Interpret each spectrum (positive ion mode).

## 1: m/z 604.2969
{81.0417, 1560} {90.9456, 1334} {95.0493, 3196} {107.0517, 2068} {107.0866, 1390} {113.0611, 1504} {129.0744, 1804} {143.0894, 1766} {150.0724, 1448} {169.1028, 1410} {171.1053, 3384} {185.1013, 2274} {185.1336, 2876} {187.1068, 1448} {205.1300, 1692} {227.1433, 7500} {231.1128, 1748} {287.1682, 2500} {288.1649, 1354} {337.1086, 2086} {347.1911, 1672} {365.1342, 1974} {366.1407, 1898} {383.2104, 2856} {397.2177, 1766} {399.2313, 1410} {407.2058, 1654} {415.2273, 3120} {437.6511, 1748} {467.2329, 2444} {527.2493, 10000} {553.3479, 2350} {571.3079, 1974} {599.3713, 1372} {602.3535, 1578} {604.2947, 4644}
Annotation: Ranked ion formulas (unconfirmed): C32H46NO8S+ 0.15. RT = 283 s

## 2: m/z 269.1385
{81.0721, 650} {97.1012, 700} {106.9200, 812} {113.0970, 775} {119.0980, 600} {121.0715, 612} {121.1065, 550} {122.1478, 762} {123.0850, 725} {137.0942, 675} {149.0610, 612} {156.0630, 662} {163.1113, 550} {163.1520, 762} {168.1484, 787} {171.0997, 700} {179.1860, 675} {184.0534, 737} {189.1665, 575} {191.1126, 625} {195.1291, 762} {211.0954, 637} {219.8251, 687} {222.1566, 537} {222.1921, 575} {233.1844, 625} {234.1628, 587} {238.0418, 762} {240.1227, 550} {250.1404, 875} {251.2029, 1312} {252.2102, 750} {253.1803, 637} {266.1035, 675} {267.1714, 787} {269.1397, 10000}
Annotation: Tentative composition C12H22NaO5+. Another ion of the same compound would help confirm this. RT = 287 s

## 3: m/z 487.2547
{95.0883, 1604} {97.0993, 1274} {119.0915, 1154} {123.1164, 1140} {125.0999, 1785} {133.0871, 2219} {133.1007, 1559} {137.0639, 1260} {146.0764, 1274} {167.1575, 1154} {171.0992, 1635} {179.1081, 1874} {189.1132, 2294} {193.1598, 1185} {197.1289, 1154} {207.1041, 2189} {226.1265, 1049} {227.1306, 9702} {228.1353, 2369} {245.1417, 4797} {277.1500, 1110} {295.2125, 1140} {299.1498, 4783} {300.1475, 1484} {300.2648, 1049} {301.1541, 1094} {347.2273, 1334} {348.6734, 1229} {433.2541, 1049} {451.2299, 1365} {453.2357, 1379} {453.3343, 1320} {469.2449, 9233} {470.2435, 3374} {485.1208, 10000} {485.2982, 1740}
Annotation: Mass differences fit H2O to 469.2449. Fragments with one fitting formula: 167.1575 C10H19N2+. RT = 274 s

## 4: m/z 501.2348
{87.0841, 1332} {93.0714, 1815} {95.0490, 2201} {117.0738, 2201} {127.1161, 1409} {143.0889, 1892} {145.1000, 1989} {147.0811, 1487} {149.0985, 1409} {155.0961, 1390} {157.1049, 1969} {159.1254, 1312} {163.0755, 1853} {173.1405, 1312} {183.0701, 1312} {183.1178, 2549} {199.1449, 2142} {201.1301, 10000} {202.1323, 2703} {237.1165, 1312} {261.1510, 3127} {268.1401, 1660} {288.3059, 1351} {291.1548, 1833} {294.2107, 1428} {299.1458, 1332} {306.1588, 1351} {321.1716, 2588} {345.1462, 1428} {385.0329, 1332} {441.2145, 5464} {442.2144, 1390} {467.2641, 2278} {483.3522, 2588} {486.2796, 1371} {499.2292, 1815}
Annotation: Mass differences fit C2H4O2 to 441.2145, C6H12O6 to 321.1716. Fragments with one fitting formula: 93.0714 C7H9+. RT = 269 s

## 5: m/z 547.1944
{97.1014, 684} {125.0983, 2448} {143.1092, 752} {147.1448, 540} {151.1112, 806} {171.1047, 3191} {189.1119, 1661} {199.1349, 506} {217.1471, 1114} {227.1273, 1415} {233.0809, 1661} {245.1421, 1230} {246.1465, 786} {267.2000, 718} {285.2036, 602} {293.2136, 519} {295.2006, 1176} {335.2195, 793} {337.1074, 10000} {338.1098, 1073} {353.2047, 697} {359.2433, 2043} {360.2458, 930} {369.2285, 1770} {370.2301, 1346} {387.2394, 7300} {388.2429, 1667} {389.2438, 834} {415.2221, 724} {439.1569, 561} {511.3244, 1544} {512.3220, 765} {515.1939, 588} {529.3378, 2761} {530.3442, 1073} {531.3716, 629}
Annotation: Fragments with one fitting formula: 143.1092 C8H15O2+, 97.1014 C7H13+. RT = 305 s

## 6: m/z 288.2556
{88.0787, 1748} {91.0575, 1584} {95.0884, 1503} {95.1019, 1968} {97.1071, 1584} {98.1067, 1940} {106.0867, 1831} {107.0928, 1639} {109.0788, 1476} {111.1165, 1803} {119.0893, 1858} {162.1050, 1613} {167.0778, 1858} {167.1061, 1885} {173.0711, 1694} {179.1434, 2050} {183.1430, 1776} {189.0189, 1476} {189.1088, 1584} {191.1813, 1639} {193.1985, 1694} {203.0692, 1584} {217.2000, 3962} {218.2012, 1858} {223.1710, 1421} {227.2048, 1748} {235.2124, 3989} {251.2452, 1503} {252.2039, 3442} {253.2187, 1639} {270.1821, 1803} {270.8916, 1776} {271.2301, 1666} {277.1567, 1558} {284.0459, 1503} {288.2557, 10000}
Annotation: Tentative composition C16H34NO3+. Some main peaks are unassigned, so the spectrum may be mixed. RT = 293 s

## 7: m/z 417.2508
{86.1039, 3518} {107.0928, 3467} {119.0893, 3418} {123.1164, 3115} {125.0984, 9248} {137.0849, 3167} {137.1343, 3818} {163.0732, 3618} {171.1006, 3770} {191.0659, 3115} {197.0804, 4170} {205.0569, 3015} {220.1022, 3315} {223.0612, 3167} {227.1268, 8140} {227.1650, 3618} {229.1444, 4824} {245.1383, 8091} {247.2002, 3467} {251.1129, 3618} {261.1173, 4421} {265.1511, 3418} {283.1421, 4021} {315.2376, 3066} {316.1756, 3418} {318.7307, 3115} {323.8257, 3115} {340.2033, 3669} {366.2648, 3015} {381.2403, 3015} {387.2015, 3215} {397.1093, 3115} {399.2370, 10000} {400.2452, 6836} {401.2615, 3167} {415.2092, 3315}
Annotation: Tentative composition C19H38NaO8+. Another ion of the same compound would help confirm this. RT = 283 s

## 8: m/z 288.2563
{79.1117, 706} {85.1034, 600}[C6H13+] {88.0764, 1774}[C4H10NO+] {89.0805, 574} {91.0575, 486} {95.0875, 574}[C7H11+] {99.0857, 609} {101.1363, 450} {106.0882, 8130}[C4H12NO2+] {107.0702, 512}[C4H11O3+] {107.0913, 1165} {113.0992, 512} {121.0628, 556} {131.1187, 574} {135.1184, 477}[C10H15+] {155.1090, 512}[C9H15O2+] {163.0682, 450} {179.1142, 618} {202.1468, 724}[C10H20NO3+ loss of C6H14] {206.1971, 538} {209.1189, 477} {227.2020, 2233}[C14H27O2+ loss of C2H7NO] {228.2060, 574} {243.1075, 635} {244.1034, 538} {248.1606, 794} {250.2663, 450} {251.2003, 538} {253.1709, 512} {263.0804, 450} {269.2141, 512} {269.2844, 547} {270.2462, 1059}[C16H32NO2+ loss of H2O] {271.8445, 521} {272.1789, 512} {288.2550, 10000}[C16H34NO3+ (precursor)]
Annotation: [M+H]+ of C16H33NO3; a weak lead is Lauryl diethanolamide, CCCCCCCCCCCC(=O)N(CCO)CCO or something close to it. Class: Fatty Acyls. RT = 318 s.
Structure candidates for C16H33NO3 [M+H]+, most likely first: Lauryl diethanolamide, CCCCCCCCCCCC(=O)N(CCO)CCO 0.62 | not listed 0.38

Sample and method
Source: Homo sapiens
MS platform: maXis
Study design: Skin and body-site metabolomes of human volunteers (surfers) sampled at several body sites. Each volunteer was swabbed at up to nine body sites, allowing comparison of metabolite profiles between body sites.
Preparation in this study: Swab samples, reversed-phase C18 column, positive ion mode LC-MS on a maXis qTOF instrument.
Sample metadata: method: C18 column, positive mode, maXis; material: skin swab, foot
Study: Surferbiome Morocco
